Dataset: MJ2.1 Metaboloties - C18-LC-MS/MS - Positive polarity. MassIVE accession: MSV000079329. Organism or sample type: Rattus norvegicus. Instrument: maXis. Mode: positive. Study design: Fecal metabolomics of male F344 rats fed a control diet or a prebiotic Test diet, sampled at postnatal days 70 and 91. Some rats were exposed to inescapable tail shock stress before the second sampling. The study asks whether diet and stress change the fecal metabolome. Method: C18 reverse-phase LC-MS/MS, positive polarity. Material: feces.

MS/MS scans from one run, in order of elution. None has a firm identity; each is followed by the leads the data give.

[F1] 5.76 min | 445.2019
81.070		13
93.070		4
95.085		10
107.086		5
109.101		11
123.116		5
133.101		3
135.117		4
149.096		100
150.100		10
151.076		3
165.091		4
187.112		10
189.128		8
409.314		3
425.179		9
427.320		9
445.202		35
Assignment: Ranked ion formulas (unconfirmed): C16H33N2O12+, score 0.68. Top candidate: [M+H]+ of C16H32N2O12. If C16H33N2O12+: assigned ions: 189.128 C13H17O+, 187.112 C13H15O+, 149.096 C10H13O+, 123.116 C9H15+, 109.101 C8H13+, 107.086 C8H11+, 95.085 C7H11+, 81.070 C6H9+.

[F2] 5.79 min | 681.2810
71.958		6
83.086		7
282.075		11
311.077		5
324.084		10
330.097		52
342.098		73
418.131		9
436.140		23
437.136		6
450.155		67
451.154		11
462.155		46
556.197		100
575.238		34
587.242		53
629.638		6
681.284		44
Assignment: Ion formula probably C39H41N2O9+.
Assigned peaks: m/z 681.284 C39H41N2O9+ precursor | m/z 587.242 C38H35O6+ (CH6N2O3 lost) | m/z 575.238 C32H35N2O8+ | m/z 556.197 C32H30NO8+ | m/z 462.155 C26H24NO7+ | m/z 451.154 C29H23O5+ | m/z 450.155 C25H24NO7+ | m/z 437.136 C23H21N2O7+ | m/z 436.140 C24H22NO7+ | m/z 342.098 C18H16NO6+ | m/z 330.097 C17H16NO6+ | m/z 324.084 C15H16O8+• | m/z 311.077 C14H15O8+ | m/z 282.075 C16H12NO4+ | m/z 83.086 C6H11+

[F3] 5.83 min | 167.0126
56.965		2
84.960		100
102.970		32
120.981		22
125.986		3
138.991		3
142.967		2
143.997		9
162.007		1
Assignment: Reads as inorganic or metal-containing ion.

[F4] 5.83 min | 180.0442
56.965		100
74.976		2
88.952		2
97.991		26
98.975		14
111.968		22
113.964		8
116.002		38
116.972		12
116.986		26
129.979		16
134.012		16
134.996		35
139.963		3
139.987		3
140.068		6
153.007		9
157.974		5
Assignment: Probably not a sample metabolite as such: calcium adduct ion, CaC6H10N3O+.

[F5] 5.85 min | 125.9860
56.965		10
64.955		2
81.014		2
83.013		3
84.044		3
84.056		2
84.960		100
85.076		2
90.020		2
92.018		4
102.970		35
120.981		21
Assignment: Probably not a sample metabolite as such: calcium adduct ion, CaC3H4NO2+.

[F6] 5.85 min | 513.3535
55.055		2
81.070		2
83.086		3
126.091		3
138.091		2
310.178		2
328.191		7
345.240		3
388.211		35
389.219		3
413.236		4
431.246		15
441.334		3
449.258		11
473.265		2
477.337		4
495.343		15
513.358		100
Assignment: Losses from the precursor: H2O to 495.343. Fragments with one fitting formula: 126.091 C7H12NO+, 83.086 C6H11+, 81.070 C6H9+, 55.055 C4H7+.

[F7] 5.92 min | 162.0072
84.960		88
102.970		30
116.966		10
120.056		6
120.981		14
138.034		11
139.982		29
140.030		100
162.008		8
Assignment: Reads as inorganic or metal-containing ion.

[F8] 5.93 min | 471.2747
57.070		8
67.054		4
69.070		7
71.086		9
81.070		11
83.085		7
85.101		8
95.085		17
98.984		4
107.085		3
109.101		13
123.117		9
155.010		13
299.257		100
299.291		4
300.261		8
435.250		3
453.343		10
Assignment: Fragments with one fitting formula: 123.117 C9H15+, 109.101 C8H13+, 95.085 C7H11+, 85.101 C6H13+, 83.085 C6H11+, 81.070 C6H9+, 71.086 C5H11+, 69.070 C5H9+, 57.070 C4H9+.

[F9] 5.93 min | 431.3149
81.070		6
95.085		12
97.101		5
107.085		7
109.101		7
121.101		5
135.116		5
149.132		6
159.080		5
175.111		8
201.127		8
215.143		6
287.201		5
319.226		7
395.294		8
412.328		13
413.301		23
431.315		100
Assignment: Composition C27H43O4+; not identified further.
Assigned peaks: m/z 431.315 C27H43O4+ precursor | m/z 395.294 C27H39O2+ (2 H2O lost) | m/z 319.226 C20H31O3+ | m/z 287.201 C19H27O2+ | m/z 215.143 C15H19O+ | m/z 201.127 C14H17O+ | m/z 175.111 C12H15O+ | m/z 159.080 C11H11O+ | m/z 149.132 C11H17+ | m/z 135.116 C10H15+ | m/z 121.101 C9H13+ | m/z 109.101 C8H13+ | m/z 107.085 C8H11+ | m/z 97.101 C7H13+ | m/z 95.085 C7H11+ | m/z 81.070 C6H9+

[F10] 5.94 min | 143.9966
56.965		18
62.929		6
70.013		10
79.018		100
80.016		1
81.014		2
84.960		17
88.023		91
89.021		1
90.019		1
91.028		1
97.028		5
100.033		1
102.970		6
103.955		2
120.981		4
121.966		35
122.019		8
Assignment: Fragments with one fitting formula: 97.028 C5H5O2+, 79.018 C5H3O+.

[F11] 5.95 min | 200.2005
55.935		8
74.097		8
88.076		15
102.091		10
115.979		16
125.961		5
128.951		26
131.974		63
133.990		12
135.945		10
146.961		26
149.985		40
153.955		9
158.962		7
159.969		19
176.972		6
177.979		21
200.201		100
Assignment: Composition C12H26NO+; not identified further. This scan alone may not settle the call. Some main peaks are unassigned, so the spectrum may be mixed.

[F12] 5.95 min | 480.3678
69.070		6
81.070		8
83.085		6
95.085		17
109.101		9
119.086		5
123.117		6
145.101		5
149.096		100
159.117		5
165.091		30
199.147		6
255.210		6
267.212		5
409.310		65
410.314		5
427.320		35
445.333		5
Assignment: Ion C28H50NO5+, likely [M+NH4]+ of C28H46O5; structure open.
Assigned peaks: m/z 445.333 C28H45O4+ (H2O + NH3 lost) | m/z 427.320 C28H43O3+ (2 H2O + NH3 lost) | m/z 409.310 C28H41O2+ (H9NO3 lost) | m/z 255.210 C19H27+ | m/z 199.147 C15H19+ | m/z 165.091 C10H13O2+ | m/z 159.117 C12H15+ | m/z 149.096 C10H13O+ | m/z 145.101 C11H13+ | m/z 123.117 C9H15+ | m/z 119.086 C9H11+ | m/z 109.101 C8H13+ | m/z 95.085 C7H11+ | m/z 83.085 C6H11+ | m/z 81.070 C6H9+ | m/z 69.070 C5H9+

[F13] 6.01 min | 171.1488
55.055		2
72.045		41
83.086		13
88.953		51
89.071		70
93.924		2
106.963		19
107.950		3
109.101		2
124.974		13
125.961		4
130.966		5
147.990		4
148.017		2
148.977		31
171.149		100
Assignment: Ion C9H19N2O+, likely [M+H]+ of C9H18N2O; structure open.
Assigned peaks: m/z 171.149 C9H19N2O+ precursor | m/z 89.071 C3H9N2O+ (C6H10 lost) | m/z 83.086 C6H11+ (C3H8N2O lost) | m/z 72.045 C3H6NO+ (C6H13N lost)
Candidates for C9H18N2O [M+H]+, with the chance of each: 3-Cyclohexyl-1,1-dimethylurea, CN(C)C(=O)NC1CCCCC1 0.31 | 1-Cyclohexyl-3-ethylurea, CCNC(=O)NC1CCCCC1 0.04 | something else 0.65

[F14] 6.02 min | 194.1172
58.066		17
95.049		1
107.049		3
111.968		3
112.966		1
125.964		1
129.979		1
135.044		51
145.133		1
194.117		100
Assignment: Tentatively (4-carboxyphenyl)methyl-trimethylazanium, C[N+](C)(C)Cc1ccc(C(=O)O)cc1 (C11H16NO2, [M]+).
Assigned peaks: m/z 194.117 C11H16NO2+ precursor | m/z 135.044 C8H7O2+ (C3H9N lost) | m/z 107.049 C7H7O+ (C4H9NO lost) | m/z 58.066 C3H8N+
Candidates for C11H16NO2 [M]+, with the chance of each: (4-carboxyphenyl)methyl-trimethylazanium, C[N+](C)(C)Cc1ccc(C(=O)O)cc1 0.58 | (3-carboxyphenyl)methyl-trimethylazanium, C[N+](C)(C)Cc1cccc(C(=O)O)c1 0.06 | something else 0.36

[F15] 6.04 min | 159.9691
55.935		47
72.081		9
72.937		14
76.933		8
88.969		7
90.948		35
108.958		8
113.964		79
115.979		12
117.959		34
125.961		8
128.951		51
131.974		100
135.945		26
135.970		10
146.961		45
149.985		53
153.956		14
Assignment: Reads as inorganic or metal-containing ion.

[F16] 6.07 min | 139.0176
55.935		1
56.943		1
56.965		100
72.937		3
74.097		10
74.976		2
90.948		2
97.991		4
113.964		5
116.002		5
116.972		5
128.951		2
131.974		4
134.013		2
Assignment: Reads as inorganic or metal-containing ion.

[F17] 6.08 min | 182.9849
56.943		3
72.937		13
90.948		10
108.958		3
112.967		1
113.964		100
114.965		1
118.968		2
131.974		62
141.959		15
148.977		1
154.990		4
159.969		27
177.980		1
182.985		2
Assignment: Reads as inorganic or metal-containing ion.

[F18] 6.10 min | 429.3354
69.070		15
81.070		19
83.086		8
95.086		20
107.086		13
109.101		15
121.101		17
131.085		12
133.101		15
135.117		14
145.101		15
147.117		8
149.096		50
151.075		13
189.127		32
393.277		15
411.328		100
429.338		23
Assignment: Composition C28H45O3+; not identified further.
Assigned peaks: m/z 429.338 C28H45O3+ precursor | m/z 189.127 C13H17O+ | m/z 151.075 C9H11O2+ | m/z 149.096 C10H13O+ | m/z 147.117 C11H15+ | m/z 145.101 C11H13+ | m/z 135.117 C10H15+ | m/z 133.101 C10H13+ | m/z 131.085 C10H11+ | m/z 121.101 C9H13+ | m/z 109.101 C8H13+ | m/z 107.086 C8H11+ | m/z 95.086 C7H11+ | m/z 83.086 C6H11+ | m/z 81.070 C6H9+ | m/z 69.070 C5H9+
Candidates for C28H44O3 [M+H]+, with the chance of each: Ergosterol peroxide, CC(C)C(C)C=CC(C)C1CCC2C1(C)CCC1C23C=CC2(CC(O)CCC12C)OO3 0.06 | 4-carboxyzymosterol, CC(C)=CCCC(C)C1CCC2C3=C(CCC21C)C1(C)CCC(O)C(C(=O)O)C1CC3 0.05 | C=C(CCC(C)C1CCC2C3C(=O)C=C4CC(O)CCC4(C)C3CCC12C)C(C)(C)O 0.03 | something else 0.86

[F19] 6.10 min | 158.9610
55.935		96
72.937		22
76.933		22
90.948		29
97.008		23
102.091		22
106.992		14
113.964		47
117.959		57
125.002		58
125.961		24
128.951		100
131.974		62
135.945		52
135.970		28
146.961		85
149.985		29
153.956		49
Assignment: Reads as inorganic or metal-containing ion.

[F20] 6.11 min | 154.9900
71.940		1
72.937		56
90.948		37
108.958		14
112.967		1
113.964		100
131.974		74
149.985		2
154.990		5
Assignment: Reads as inorganic or metal-containing ion.

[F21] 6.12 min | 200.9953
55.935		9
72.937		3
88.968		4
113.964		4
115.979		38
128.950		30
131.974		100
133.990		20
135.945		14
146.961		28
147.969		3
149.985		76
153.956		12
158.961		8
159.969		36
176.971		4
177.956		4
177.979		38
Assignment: Reads as inorganic or metal-containing ion.

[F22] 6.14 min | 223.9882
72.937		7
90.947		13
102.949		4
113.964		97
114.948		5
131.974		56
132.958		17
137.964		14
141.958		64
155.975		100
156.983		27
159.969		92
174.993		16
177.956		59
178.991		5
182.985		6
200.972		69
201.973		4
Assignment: Reads as inorganic or metal-containing ion.

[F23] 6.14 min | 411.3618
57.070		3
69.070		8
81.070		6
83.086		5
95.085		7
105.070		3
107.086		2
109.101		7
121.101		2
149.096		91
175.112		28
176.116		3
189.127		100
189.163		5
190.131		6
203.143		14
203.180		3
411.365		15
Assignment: Tentatively CC(C)=CCCC(C)CCCC(C)=CCCC1(C)CCc2cc(C)c(C)c(C)c2O1 or a related isomer (C29H46O, [M+H]+).
Assigned peaks: m/z 411.365 C29H47O+ precursor | m/z 203.143 C14H19O+ | m/z 189.163 C14H21+ | m/z 189.127 C13H17O+ | m/z 175.112 C12H15O+ | m/z 149.096 C10H13O+ | m/z 109.101 C8H13+ | m/z 95.085 C7H11+ | m/z 83.086 C6H11+ | m/z 81.070 C6H9+ | m/z 69.070 C5H9+
Candidates, with the chance of each: CC(C)=CCCC(C)CCCC(C)=CCCC1(C)CCc2cc(C)c(C)c(C)c2O1 as [M+H]+ 0.09 | CC(C)=CCCC(C)CCCC(C)CCCC1(C)CCc2c(C)c(O)c(C)c(C)c2O1 as [M+H-H2O]+ 0.06 | CC(C)=CCCC(C)CCCC(C)=CCCC1(C)CCc2c(C)cc(C)c(C)c2O1 as [M+H]+ (in silico) 0.03 | something else 0.82

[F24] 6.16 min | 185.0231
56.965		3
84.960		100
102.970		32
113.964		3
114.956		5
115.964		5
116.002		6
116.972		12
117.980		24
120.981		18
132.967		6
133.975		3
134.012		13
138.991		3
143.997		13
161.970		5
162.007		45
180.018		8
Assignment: Probably not a sample metabolite as such: calcium adduct ion, CaC5H9N2O3+.

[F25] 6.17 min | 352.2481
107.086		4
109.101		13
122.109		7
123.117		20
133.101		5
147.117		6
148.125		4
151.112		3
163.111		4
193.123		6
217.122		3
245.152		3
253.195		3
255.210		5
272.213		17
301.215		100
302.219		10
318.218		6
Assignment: Ion formula probably C20H34NO4+.
